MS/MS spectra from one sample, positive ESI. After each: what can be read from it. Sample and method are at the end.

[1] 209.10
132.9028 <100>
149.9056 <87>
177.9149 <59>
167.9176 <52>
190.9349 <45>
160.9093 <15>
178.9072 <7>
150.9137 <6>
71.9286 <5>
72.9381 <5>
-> Likely inorganic or metal-containing ion. (p = 0.80). RT = 7.1 min

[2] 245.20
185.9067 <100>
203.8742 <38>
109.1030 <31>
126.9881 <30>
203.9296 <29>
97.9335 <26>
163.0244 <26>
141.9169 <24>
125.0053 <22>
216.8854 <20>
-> Likely inorganic or metal-containing ion. A better scan would help confirm this. (p = 0.78). RT = 7.1 min

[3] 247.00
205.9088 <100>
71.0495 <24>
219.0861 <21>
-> Likely inorganic or metal-containing ion. A better scan would help confirm this. (p = 0.78). RT = 7.1 min

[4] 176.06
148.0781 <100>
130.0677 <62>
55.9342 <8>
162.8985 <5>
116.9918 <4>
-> Likely inorganic or metal-containing ion. A better scan would help confirm this. (p = 0.78). RT = 7.1 min

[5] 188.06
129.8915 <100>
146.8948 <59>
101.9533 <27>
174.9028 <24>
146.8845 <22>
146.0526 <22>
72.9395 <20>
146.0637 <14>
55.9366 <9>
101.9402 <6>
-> Likely inorganic or metal-containing ion. (p = 0.80). RT = 7.1 min

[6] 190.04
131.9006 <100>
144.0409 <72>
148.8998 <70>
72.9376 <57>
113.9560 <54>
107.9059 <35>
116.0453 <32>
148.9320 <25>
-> Likely inorganic or metal-containing ion. (p = 0.80) The spectrum may be mixed. RT = 7.1 min

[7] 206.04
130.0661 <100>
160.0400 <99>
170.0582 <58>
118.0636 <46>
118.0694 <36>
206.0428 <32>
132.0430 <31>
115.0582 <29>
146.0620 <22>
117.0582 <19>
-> Likely inorganic or metal-containing ion. A better scan would help confirm this. (p = 0.78). RT = 7.1 min

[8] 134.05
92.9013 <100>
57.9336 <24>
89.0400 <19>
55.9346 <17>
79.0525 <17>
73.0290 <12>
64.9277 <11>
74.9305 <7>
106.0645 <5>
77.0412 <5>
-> Likely inorganic or metal-containing ion. (p = 0.80). RT = 7.1 min

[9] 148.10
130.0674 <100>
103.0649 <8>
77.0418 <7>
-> Likely inorganic or metal-containing ion. A better scan would help confirm this. (p = 0.78). RT = 7.1 min

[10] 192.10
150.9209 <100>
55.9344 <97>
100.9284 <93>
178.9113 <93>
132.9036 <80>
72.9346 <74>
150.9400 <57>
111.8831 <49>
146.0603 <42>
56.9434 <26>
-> Likely inorganic or metal-containing ion. A better scan would help confirm this. (p = 0.78). RT = 7.1 min

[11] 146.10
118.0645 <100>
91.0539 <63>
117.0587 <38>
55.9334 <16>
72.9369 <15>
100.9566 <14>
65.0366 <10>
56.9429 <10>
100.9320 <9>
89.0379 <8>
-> Likely inorganic or metal-containing ion. A better scan would help confirm this. (p = 0.78). RT = 7.1 min

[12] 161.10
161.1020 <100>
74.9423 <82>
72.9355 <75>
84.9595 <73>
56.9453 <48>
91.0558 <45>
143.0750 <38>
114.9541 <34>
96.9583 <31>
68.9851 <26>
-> Likely inorganic or metal-containing ion. A better scan would help confirm this. (p = 0.78). RT = 7.1 min

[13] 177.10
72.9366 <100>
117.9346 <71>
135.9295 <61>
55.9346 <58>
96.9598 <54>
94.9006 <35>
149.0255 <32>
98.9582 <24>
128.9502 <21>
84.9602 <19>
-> Likely inorganic or metal-containing ion. (p = 0.80). RT = 7.1 min

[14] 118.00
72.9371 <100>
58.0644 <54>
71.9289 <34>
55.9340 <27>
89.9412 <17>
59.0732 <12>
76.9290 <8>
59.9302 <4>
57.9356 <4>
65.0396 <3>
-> Likely inorganic or metal-containing ion. (p = 0.80). RT = 7.1 min

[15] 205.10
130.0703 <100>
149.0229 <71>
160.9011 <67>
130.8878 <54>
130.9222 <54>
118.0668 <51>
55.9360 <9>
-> Likely inorganic or metal-containing ion. A better scan would help confirm this. (p = 0.78). RT = 7.1 min

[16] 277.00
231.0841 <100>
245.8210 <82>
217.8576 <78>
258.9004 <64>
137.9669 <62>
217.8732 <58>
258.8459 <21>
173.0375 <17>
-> Likely inorganic or metal-containing ion. A better scan would help confirm this. (p = 0.78). RT = 7.1 min

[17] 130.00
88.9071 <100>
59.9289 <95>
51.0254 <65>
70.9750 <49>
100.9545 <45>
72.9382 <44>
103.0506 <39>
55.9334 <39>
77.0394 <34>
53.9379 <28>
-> Likely inorganic or metal-containing ion. (p = 0.80). RT = 7.1 min

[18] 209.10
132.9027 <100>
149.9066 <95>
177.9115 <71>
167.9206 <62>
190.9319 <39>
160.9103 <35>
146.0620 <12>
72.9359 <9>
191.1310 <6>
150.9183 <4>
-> Likely inorganic or metal-containing ion. (p = 0.80). RT = 7.1 min

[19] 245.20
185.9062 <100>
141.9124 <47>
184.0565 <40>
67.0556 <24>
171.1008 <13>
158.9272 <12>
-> Likely inorganic or metal-containing ion. A better scan would help confirm this. (p = 0.78). RT = 7.1 min

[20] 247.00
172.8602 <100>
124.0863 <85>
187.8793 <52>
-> Likely inorganic or metal-containing ion. A better scan would help confirm this. (p = 0.78). RT = 7.1 min

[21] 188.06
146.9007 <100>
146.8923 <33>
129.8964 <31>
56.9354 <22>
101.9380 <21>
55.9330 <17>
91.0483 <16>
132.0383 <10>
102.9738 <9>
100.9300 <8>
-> Likely inorganic or metal-containing ion. A better scan would help confirm this. (p = 0.78). RT = 7.1 min

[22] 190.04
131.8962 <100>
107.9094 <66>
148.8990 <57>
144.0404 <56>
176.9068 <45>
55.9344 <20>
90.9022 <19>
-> Likely inorganic or metal-containing ion. (p = 0.80). RT = 7.1 min

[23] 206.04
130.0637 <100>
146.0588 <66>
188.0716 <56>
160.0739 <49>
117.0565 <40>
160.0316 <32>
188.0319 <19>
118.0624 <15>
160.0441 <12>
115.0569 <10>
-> Likely inorganic or metal-containing ion. A better scan would help confirm this. (p = 0.78). RT = 7.1 min

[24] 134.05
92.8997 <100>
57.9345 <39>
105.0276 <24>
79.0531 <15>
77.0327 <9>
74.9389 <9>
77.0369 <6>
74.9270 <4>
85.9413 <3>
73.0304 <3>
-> Likely inorganic or metal-containing ion. A better scan would help confirm this. (p = 0.78). RT = 7.1 min

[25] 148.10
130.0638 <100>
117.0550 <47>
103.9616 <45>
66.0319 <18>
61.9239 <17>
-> Likely inorganic or metal-containing ion. A better scan would help confirm this. (p = 0.78). RT = 7.1 min

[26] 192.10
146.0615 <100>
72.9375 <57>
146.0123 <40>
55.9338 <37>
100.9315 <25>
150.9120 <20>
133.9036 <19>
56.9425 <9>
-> Likely inorganic or metal-containing ion. A better scan would help confirm this. (p = 0.78). RT = 7.1 min

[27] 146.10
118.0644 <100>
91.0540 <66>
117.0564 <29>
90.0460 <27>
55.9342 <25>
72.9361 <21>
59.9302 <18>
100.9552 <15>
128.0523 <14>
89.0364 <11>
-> Likely inorganic or metal-containing ion. A better scan would help confirm this. (p = 0.78). RT = 7.1 min

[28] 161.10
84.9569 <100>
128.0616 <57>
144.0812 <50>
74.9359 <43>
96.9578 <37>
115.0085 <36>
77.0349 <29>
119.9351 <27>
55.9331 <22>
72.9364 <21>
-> Likely inorganic or metal-containing ion. A better scan would help confirm this. (p = 0.78). RT = 7.1 min

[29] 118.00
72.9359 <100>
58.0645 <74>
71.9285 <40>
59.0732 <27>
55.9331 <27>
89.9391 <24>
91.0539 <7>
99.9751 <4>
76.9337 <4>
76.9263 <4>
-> Likely inorganic or metal-containing ion. (p = 0.80). RT = 7.2 min

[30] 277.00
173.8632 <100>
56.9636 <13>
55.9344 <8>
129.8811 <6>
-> Likely inorganic or metal-containing ion. A better scan would help confirm this. (p = 0.78). RT = 7.2 min

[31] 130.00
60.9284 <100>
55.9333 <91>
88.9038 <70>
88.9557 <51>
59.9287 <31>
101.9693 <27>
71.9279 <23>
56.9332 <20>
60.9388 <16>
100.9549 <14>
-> Likely inorganic or metal-containing ion. A better scan would help confirm this. (p = 0.78). RT = 7.2 min

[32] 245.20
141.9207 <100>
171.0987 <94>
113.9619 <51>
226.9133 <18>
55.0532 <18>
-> Likely inorganic or metal-containing ion. A better scan would help confirm this. (p = 0.78). RT = 7.2 min

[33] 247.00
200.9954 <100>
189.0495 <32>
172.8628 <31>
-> Likely inorganic or metal-containing ion. A better scan would help confirm this. (p = 0.78). RT = 7.2 min

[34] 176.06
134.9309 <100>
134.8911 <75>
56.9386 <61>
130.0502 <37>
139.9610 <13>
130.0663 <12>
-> Likely inorganic or metal-containing ion. A better scan would help confirm this. (p = 0.78). RT = 7.2 min

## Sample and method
MS platform: ABI Sciex 5600 TripleTOF
Sample: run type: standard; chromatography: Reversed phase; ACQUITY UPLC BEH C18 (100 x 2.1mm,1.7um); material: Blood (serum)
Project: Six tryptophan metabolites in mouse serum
